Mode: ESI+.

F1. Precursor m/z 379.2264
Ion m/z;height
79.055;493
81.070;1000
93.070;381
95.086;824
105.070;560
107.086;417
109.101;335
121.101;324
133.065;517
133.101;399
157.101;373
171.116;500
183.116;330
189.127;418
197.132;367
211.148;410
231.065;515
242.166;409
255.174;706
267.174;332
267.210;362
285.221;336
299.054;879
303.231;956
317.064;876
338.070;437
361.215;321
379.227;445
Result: Low-mass fragments fit 171.116 C13H15+, 157.101 C12H13+, 133.101 C10H13+, 121.101 C9H13+, 109.101 C8H13+, 107.086 C8H11+, 105.070 C8H9+, 95.086 C7H11+, 93.070 C7H9+. Retention time: 3038 s.

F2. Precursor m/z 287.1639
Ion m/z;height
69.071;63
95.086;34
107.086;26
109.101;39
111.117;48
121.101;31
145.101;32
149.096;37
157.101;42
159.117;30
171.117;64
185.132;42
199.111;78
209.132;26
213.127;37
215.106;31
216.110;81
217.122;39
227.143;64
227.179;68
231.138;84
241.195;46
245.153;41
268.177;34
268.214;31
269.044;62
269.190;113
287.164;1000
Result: Low-mass fragments fit 171.117 C13H15+, 159.117 C12H15+, 157.101 C12H13+, 149.096 C10H13O+, 145.101 C11H13+, 121.101 C9H13+, 111.117 C8H15+, 109.101 C8H13+, 107.086 C8H11+. Retention time: 3041 s.

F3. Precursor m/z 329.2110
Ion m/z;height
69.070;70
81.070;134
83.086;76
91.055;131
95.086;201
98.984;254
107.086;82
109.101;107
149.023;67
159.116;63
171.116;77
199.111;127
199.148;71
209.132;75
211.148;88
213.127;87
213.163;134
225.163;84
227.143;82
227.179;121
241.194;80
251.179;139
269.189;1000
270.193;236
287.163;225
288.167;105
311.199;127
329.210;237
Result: Low-mass fragments fit 171.116 C13H15+, 159.116 C12H15+, 109.101 C8H13+, 107.086 C8H11+, 95.086 C7H11+, 91.055 C7H7+. Retention time: 3041 s.

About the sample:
Species: Aspergillus wentii
Acquired on: Q Exactive
Title: FAC-MS A terreus
